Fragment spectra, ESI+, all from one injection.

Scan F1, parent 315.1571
+++, above 25% of base peak: 315.1577 [C17H24NaO4+ precursor] | ++, 5-25%: 297.1856 269.1902 233.1540 [C15H21O2+ loss of C2H3NaO2] 175.0756 [C11H11O2+] 167.1070 [C10H15O2+] 149.0965 [C10H13O+] 121.1015 [C9H13+] 119.0858 [C9H11+] 109.1015 [C8H13+] 107.0858 [C8H11+] 95.0857 [C7H11+] 93.0701 [C7H9+] 81.0702 [C6H9+]
Assignment: Tentative composition C17H24NaO4+. The call may need more than this one scan. Retention time: 9.8 min.

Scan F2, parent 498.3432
+++, above 25% of base peak: 127.1120 [C8H15O+] 109.1014 [C8H13+] | ++, 5-25%: 281.2117 [C17H29O3+] 249.1855 [C16H25O2+] 173.1178 [C9H17O3+] 155.1069 [C9H15O2+] | +, below 5%: 309.2056 263.2020 [C17H27O2+] 237.1133 133.1015 [C10H13+] 115.0392 [C5H7O3+] 111.0804 95.0857 81.0703
Assignment: Ion C27H48NO7+, likely [M+NH4]+ of C27H44O7; structure open. Retention time: 10.6 min.

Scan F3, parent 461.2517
+++, above 25% of base peak: 461.2516 [C24H38NaO7+ precursor] | ++, 5-25%: 349.1994 [C18H30NaO5+] 331.1887 [C18H28NaO4+] 291.1206 [C14H20NaO5+] 237.1525 236.1496 | +, below 5%: 443.3583 417.2621 [C23H38NaO5+ loss of CO2] 153.0525 [C6H10NaO3+] 121.1015 [C9H13+] 119.0858 [C9H11+] 109.1014 [C8H13+] 95.0857 [C7H11+] 81.0702 [C6H9+]
Assignment: Tentative composition C24H38NaO7+. Retention time: 10.2 min.

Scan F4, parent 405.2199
+++, above 25% of base peak: 405.2184 [C23H34O4P+ precursor] 335.1414 [C18H24O4P+ loss of C5H10] 265.0630 [C13H14O4P+] | ++, 5-25%: 167.0858 [C13H11+] 119.0854 [C9H11+] 117.0548 109.1015 [C8H13+] 107.0858 [C8H11+] 105.0699 [C8H9+] 95.0858 [C7H11+] 93.0702 [C7H9+] 91.0544 [C7H7+] 81.0702 [C6H9+] 79.0545 [C6H7+]
Assignment: Ion C23H34O4P+, likely [M+H]+ of C23H33O4P; structure open. Likely class: Organic phosphoric acids and derivatives. Retention time: 11.2 min.
Candidates for C23H33O4P [M+H]+, with the chance of each: CCC(C)(C)c1ccc(OP(=O)(OC)Oc2ccc(C(C)(C)CC)cc2)cc1 (in silico) (0.18) | something else (0.82)

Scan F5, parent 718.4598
+++, above 25% of base peak: 215.1285 [C11H19O4+] 89.0600 [C4H9O2+] | ++, 5-25%: 718.4640 [C33H68NO15+ precursor] 303.1810 [C15H27O6+] 259.1547 [C13H23O5+] 219.1751 [C15H23O+] 216.1319 133.0863 [C6H13O3+] 125.0965 [C8H13O+] 97.1014 [C7H13+] | +, below 5%: 347.2071 [C17H31O7+] 177.1125 [C8H17O4+] 99.0442 [C5H7O2+] 87.0443 [C4H7O2+]
Assignment: Ion C33H68NO15+, likely [M+NH4]+ of C33H64O15; structure open. Retention time: 6.9 min.

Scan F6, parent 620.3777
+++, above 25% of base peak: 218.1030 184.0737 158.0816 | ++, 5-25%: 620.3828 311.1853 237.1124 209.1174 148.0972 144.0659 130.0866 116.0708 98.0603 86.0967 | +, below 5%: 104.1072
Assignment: Low-mass fragments fit 158.0816 C7H12NO3+, 148.0972 C6H14NO3+, 144.0659 C6H10NO3+, 130.0866 C6H12NO2+, 116.0708 C5H10NO2+, 98.0603 C5H8NO+, 86.0967 C5H12N+. Formula candidates: C27H59NO12P+ (100% of fragment height). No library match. Retention time: 10.7 min.

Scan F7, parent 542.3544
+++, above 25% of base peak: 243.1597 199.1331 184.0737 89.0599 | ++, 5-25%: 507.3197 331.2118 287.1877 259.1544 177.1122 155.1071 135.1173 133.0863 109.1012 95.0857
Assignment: Low-mass fragments fit 155.1071 C9H15O2+, 135.1173 C10H15+, 133.0863 C6H13O3+, 109.1012 C8H13+, 95.0857 C7H11+, 89.0599 C4H9O2+. Commonly read as 133.0863 (polyethylene glycol unit), 89.0599 (polyethylene glycol unit), though other structures fit. No formula scored well. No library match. Retention time: 7.8 min.

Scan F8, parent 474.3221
+++, above 25% of base peak: 109.1014 [C8H13+] | ++, 5-25%: 383.2221 371.1986 327.2321 [C22H31O2+] 289.1204 236.1496 [C10H22NO5+] 197.1535 [C12H21O2+] 193.1592 [C13H21O+] 169.0863 [C9H13O3+] 137.0600 [C8H9O2+] 121.1015 [C9H13+] 95.0858 [C7H11+] 95.0494 [C6H7O+] 81.0702 [C6H9+]
Assignment: Tentative composition C28H44NO5+. Retention time: 11.1 min.

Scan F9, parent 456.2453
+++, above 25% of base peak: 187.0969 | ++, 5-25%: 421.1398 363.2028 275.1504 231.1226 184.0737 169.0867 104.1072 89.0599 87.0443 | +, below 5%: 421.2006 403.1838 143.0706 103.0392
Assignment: Low-mass fragments fit 169.0867 C9H13O3+, 104.1072 C5H14NO+, 89.0599 C4H9O2+, 87.0443 C4H7O2+. Commonly read as 104.1072 (choline), though other structures fit. Formula candidates: C19H38NO11+ (84% of fragment height). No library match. Retention time: 5.4 min.

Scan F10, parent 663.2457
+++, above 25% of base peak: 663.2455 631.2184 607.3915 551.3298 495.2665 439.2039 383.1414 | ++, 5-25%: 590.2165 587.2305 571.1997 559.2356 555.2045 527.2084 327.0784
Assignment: Precursor loses CH4O to 631.2184. No formula scored well. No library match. Retention time: 11.3 min.

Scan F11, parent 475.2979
+++, above 25% of base peak: 405.2197 [C23H34O4P+ loss of C5H10] 335.1414 [C18H24O4P+] 265.0630 [C13H14O4P+] | ++, 5-25%: 237.1536 236.1499 100.1123 | +, below 5%: 335.1000 314.2776 189.0312 144.1021 109.1015 101.1154 95.0855 81.0702
Assignment: Tentative composition C28H44O4P+. Retention time: 11.9 min.

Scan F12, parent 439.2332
+++, above 25% of base peak: 293.1756 [C17H25O4+] 237.1126 [C13H17O4+] 209.1175 [C12H17O3+] | ++, 5-25%: 311.1864 [C17H27O5+] 285.2430 255.1227 [C13H19O5+] 191.1070 [C12H15O2+] 181.0500 [C9H9O4+] 155.0107 153.0551 [C8H9O3+] 111.0443 [C6H7O2+] 109.1015 [C8H13+] 95.0858 [C7H11+] 81.0702 [C6H9+]
Assignment: Tentative composition C23H35O8+. Retention time: 9.8 min.

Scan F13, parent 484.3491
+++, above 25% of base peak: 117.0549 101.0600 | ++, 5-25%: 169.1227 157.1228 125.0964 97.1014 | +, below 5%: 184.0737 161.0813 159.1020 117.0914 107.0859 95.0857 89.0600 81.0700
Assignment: Formula candidates: C23H50NO9+ (100% of fragment height). The first would be C23H46O9 as [M+NH4]+. Under C23H50NO9+: assigned ions: 169.1227 C10H17O2+, 157.1228 C9H17O2+, 125.0964 C8H13O+, 117.0549 C5H9O3+, 101.0600 C5H9O2+, 97.1014 C7H13+. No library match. Retention time: 8.7 min.

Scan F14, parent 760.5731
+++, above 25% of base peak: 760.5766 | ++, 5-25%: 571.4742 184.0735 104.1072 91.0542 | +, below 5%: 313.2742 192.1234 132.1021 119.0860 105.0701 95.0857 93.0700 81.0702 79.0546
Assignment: Low-mass fragments fit 132.1021 C6H14NO2+, 119.0860 C9H11+, 105.0701 C8H9+, 104.1072 C5H14NO+, 95.0857 C7H11+, 93.0700 C7H9+, 91.0542 C7H7+, 81.0702 C6H9+, 79.0546 C6H7+. Commonly read as 104.1072 (choline), 91.0542 (benzyl or tropylium), though other structures fit. No formula scored well. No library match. Retention time: 13.1 min.

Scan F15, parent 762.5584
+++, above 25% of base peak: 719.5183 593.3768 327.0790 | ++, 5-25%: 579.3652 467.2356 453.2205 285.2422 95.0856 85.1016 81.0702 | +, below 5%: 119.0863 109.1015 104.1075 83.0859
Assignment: Low-mass fragments fit 95.0856 C7H11+, 85.1016 C6H13+, 81.0702 C6H9+. No formula scored well. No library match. Retention time: 12.3 min.

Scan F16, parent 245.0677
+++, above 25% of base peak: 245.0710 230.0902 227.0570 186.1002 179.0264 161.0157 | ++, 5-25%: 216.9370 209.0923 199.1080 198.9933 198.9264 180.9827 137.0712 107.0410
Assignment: Precursor loses H2O to 227.0570. Low-mass fragments fit 137.0712 C7H9N2O+. No formula scored well. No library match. Retention time: 0.8 min.

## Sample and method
Source given for the study: environmental samples
Instrument: Q Exactive
Material: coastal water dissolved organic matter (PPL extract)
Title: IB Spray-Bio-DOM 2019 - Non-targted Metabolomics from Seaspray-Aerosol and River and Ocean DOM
